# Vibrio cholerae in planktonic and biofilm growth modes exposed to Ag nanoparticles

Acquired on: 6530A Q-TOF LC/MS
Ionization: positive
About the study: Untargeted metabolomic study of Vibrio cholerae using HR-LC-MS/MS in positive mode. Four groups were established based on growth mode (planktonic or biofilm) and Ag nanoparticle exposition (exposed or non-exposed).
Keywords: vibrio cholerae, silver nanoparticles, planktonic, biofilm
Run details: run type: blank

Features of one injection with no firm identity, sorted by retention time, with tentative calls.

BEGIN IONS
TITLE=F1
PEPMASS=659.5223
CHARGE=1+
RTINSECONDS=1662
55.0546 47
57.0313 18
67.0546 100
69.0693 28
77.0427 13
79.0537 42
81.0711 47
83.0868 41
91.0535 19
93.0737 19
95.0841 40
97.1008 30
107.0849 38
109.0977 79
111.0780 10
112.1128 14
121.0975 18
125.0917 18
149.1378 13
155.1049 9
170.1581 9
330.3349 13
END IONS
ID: By mass alone: 112.1128 C7H14N+, 107.0849 C8H11+, 97.1008 C7H13+, 91.0535 C7H7+, 79.0537 C6H7+, 69.0693 C5H9+, 67.0546 C5H7+, 55.0546 C4H7+. Commonly read as 91.0535 (benzyl or tropylium), though other structures fit. Formula: undetermined. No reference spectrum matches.

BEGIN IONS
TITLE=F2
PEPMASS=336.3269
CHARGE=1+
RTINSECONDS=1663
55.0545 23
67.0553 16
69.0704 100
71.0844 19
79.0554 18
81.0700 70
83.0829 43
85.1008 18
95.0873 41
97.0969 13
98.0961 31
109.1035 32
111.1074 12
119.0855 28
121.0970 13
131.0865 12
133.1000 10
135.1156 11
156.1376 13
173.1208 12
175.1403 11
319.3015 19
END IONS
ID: The ion is C22H42NO+. Estimated probability 0.97.
Peaks: m/z 156.1376 C9H18NO+ (loss of C13H24); m/z 135.1156 C10H15+; m/z 133.1000 C10H13+; m/z 119.0855 C9H11+; m/z 98.0961 C6H12N+; m/z 85.1008 C6H13+; m/z 81.0700 C6H9+; m/z 71.0844 C5H11+; m/z 69.0704 C5H9+; m/z 67.0553 C5H7+; m/z 55.0545 C4H7+

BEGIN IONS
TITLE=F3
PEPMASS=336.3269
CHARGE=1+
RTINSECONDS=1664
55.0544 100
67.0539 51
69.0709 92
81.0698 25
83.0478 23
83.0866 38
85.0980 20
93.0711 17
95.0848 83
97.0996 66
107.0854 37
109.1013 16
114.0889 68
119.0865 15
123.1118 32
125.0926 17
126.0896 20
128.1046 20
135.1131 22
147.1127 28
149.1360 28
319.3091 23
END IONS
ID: Tentative composition C22H42NO+. Estimated probability 0.83.
Peaks: m/z 109.1013 C8H13+; m/z 107.0854 C8H11+; m/z 95.0848 C7H11+; m/z 83.0478 C5H7O+; m/z 81.0698 C6H9+; m/z 69.0709 C5H9+; m/z 67.0539 C5H7+; m/z 55.0544 C4H7+
Structure candidates for C22H41NO [M+H]+, most likely first: 0.06 N-cyclobutyloctadec-9-enamide, CCCCCCCCC=CCCCCCCCC(=O)NC1CCC1; 0.94 something else

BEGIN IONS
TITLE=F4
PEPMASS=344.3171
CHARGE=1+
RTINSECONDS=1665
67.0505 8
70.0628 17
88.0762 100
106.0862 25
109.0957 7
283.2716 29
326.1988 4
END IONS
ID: [M+H]+ of C20H41NO3; a weak lead is N,N-bis(2-hydroxyethyl)hexadecanamide, CCCCCCCCCCCCCCCC(=O)N(CCO)CCO or something close to it. Class: Fatty Acyls. A better scan would help confirm this. Estimated probability 0.60.
Peaks: m/z 106.0862 C4H12NO2+; m/z 88.0762 C4H10NO+
Structure candidates for C20H41NO3 [M+H]+, most likely first: 0.60 N,N-bis(2-hydroxyethyl)hexadecanamide, CCCCCCCCCCCCCCCC(=O)N(CCO)CCO; 0.04 2-(2-hydroxyethylamino)ethyl hexadecanoate, CCCCCCCCCCCCCCCC(=O)OCCNCCO (in silico); 0.36 something else

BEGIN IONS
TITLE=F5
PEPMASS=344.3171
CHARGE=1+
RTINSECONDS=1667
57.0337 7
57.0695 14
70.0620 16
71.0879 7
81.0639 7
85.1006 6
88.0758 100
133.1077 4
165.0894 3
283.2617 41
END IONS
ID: [M+H]+ of C20H41NO3; a weak lead is N,N-bis(2-hydroxyethyl)hexadecanamide, CCCCCCCCCCCCCCCC(=O)N(CCO)CCO or something close to it. Class: Fatty Acyls. Estimated probability 0.63.
Peaks: m/z 283.2617 C18H35O2+ (loss of C2H7NO); m/z 88.0758 C4H10NO+; m/z 85.1006 C6H13+; m/z 57.0695 C4H9+; m/z 57.0337 C3H5O+
Structure candidates for C20H41NO3 [M+H]+, most likely first: 0.63 N,N-bis(2-hydroxyethyl)hexadecanamide, CCCCCCCCCCCCCCCC(=O)N(CCO)CCO; 0.04 2-(2-hydroxyethylamino)ethyl hexadecanoate, CCCCCCCCCCCCCCCC(=O)OCCNCCO (in silico); 0.33 something else

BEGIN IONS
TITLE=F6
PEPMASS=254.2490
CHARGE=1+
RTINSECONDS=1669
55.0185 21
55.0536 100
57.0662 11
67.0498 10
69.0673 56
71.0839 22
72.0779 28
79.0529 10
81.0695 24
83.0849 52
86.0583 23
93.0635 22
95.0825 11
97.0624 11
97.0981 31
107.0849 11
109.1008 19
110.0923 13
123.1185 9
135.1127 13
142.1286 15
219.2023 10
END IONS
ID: By mass alone: 109.1008 C8H13+, 83.0849 C6H11+, 81.0695 C6H9+, 55.0536 C4H7+, 55.0185 C3H3O+. Formula: undetermined. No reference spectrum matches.

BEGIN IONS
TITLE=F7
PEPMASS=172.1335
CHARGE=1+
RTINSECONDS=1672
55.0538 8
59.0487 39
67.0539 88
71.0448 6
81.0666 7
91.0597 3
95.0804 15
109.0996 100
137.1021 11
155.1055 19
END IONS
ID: The ion is C9H18NO2+. A better scan would help confirm this. Estimated probability 0.98.
Peaks: m/z 155.1055 C9H15O2+ (loss of NH3); m/z 67.0539 C5H7+ (loss of C4H11NO2); m/z 59.0487 C3H7O+ (loss of C6H11NO); m/z 55.0538 C4H7+ (loss of C5H11NO2)

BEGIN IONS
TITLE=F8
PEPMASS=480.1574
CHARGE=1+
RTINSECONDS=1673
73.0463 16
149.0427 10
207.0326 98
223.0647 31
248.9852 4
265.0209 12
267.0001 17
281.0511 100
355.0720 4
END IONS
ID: Likely siloxane background ion. Estimated probability 0.95.

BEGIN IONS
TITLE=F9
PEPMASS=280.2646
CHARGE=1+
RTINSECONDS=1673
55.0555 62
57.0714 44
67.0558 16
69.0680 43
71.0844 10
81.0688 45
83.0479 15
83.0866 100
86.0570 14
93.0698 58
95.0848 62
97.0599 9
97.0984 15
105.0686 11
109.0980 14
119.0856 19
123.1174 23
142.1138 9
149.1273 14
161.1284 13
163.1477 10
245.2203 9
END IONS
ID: The ion is C18H34NO+. A better scan would help confirm this.

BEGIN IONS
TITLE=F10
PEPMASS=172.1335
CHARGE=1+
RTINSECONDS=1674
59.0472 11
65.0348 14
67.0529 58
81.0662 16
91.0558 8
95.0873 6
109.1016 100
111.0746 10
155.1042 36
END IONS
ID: The ion is C9H18NO2+. A better scan would help confirm this. Estimated probability 0.98.
Peaks: m/z 109.1016 C8H13+ (loss of CH5NO2); m/z 67.0529 C5H7+ (loss of C4H11NO2)

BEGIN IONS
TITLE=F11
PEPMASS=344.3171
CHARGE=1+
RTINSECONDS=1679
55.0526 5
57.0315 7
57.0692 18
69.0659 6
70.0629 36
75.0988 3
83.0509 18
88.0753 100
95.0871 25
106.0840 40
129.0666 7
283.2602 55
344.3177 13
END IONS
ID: By mass alone: 88.0753 C4H10NO+, 57.0692 C4H9+. Formula: undetermined. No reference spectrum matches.

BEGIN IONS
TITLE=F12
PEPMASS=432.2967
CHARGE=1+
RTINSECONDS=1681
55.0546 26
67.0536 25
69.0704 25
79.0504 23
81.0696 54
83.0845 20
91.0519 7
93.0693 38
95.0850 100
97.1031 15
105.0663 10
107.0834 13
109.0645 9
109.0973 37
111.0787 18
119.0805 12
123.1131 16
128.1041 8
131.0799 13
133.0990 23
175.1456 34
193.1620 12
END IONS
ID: Tentative composition C22H42NO7+. Estimated probability 0.61.
Peaks: m/z 109.0645 C7H9O+; m/z 95.0850 C7H11+; m/z 93.0693 C7H9+; m/z 83.0845 C6H11+; m/z 81.0696 C6H9+; m/z 69.0704 C5H9+; m/z 67.0536 C5H7+; m/z 55.0546 C4H7+

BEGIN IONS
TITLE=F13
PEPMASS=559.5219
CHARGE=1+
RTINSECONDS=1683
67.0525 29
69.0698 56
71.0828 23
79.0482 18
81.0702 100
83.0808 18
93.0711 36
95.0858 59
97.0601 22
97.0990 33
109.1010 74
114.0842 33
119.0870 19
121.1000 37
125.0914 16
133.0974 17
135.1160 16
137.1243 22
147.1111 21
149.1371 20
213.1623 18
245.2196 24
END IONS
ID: Tentatively the lipid FA 18:2 amide (C18H33NO, [2M+H]+). Another ion of the same compound would help confirm this. Estimated probability 0.57.
Peaks: m/z 213.1623 C16H21+; m/z 135.1160 C10H15+; m/z 133.0974 C5H13N2O2+; m/z 121.1000 C9H13+; m/z 109.1010 C8H13+; m/z 95.0858 C7H11+; m/z 81.0702 C6H9+; m/z 69.0698 C5H9+

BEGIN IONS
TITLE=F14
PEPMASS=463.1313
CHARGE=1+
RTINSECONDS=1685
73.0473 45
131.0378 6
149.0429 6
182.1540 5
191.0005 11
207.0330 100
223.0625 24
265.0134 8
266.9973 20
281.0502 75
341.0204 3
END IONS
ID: Likely siloxane background ion. Estimated probability 0.95.

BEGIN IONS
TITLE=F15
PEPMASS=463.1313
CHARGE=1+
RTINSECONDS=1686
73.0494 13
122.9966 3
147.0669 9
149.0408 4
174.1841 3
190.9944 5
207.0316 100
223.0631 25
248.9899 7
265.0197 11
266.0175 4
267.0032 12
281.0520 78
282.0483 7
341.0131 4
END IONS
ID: Likely siloxane background ion. Estimated probability 0.95.

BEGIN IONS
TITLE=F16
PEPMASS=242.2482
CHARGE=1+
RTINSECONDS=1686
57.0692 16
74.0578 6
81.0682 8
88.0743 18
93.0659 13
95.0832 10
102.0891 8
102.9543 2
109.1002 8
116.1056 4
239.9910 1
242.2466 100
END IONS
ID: [M+H]+ of C15H31NO; a weak lead is Pentadecanamide, CCCCCCCCCCCCCCC(N)=O or something close to it.

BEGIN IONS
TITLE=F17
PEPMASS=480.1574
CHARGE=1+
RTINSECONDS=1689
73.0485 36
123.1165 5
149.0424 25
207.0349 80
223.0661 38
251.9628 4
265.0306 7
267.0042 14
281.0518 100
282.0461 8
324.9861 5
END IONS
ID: Likely siloxane background ion. Estimated probability 0.95.

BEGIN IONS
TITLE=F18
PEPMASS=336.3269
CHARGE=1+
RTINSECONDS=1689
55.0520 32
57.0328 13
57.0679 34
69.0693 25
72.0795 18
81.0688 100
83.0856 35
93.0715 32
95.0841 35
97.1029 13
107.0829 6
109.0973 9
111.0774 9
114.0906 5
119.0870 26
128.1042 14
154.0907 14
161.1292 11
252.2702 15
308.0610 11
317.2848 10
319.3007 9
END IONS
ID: C22H42NO+; most likely C22H41NO as [M+H]+. No structure assigned. Estimated probability 0.81.
Peaks: m/z 319.3007 C22H39O+ (loss of NH3); m/z 114.0906 C6H12NO+; m/z 95.0841 C7H11+; m/z 83.0856 C6H11+; m/z 81.0688 C6H9+; m/z 72.0795 C4H10N+; m/z 69.0693 C5H9+; m/z 57.0328 C3H5O+

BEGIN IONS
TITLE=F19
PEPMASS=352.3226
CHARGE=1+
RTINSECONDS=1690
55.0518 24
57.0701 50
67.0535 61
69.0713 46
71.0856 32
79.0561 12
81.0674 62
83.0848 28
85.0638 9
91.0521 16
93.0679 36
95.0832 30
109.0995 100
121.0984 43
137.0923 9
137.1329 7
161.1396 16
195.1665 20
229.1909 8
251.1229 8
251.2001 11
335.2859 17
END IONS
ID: The ion is C22H42NO2+. Some main peaks are unassigned, so the spectrum may be mixed.

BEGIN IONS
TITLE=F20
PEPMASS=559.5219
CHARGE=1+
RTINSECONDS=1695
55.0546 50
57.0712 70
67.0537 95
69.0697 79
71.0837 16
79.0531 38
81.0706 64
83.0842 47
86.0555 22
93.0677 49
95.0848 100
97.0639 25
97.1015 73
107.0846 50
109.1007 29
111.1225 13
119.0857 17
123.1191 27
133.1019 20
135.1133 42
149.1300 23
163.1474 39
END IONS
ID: Tentatively the lipid FA 18:2 amide (C18H33NO, [2M+H]+). Another ion of the same compound would help confirm this. Estimated probability 0.57.
Peaks: m/z 163.1474 C12H19+; m/z 135.1133 C5H15N2O2+; m/z 133.1019 C10H13+; m/z 119.0857 C9H11+; m/z 109.1007 C8H13+; m/z 107.0846 C8H11+; m/z 97.1015 C7H13+; m/z 97.0639 C6H9O+; m/z 95.0848 C7H11+; m/z 83.0842 C6H11+; m/z 81.0706 C6H9+; m/z 79.0531 C6H7+; m/z 69.0697 C5H9+; m/z 67.0537 C5H7+; m/z 55.0546 C4H7+

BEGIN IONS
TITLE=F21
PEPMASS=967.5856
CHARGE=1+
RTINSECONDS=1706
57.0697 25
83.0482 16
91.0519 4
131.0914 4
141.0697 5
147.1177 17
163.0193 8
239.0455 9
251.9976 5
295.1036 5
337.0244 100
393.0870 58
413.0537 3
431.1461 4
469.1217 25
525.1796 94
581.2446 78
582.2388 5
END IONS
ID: By mass alone: 147.1177 C11H15+, 57.0697 C4H9+. Formula: undetermined. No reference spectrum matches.

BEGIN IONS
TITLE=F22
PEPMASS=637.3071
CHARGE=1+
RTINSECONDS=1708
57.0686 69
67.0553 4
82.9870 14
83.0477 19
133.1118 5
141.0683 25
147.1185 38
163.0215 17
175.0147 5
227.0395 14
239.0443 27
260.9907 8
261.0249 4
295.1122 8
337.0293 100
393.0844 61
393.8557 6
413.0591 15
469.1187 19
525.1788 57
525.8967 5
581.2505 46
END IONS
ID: C33H51O8P2+; most likely C33H50O8P2 as [M+H]+. No structure assigned. Estimated probability 0.74.
Peaks: m/z 525.1788 C25H35O8P2+ (loss of C8H16); m/z 469.1187 C21H27O8P2+ (loss of C12H24); m/z 393.0844 C15H23O8P2+; m/z 295.1122 C22H15O+; m/z 260.9907 C5H11O8P2+; m/z 239.0443 C4H17O7P2+; m/z 175.0147 C6H8O4P+; m/z 141.0683 C4H14O3P+; m/z 67.0553 C5H7+; m/z 57.0686 C4H9+
Structure candidates for C33H50O8P2 [M+H]+, most likely first: 0.48 CC(C)(C)c1ccc(OP2(=O)OCC3(CO2)COP(=O)(Oc2ccc(C(C)(C)C)cc2C(C)(C)C)OC3)c(C(C)(C)C)c1; 0.52 something else
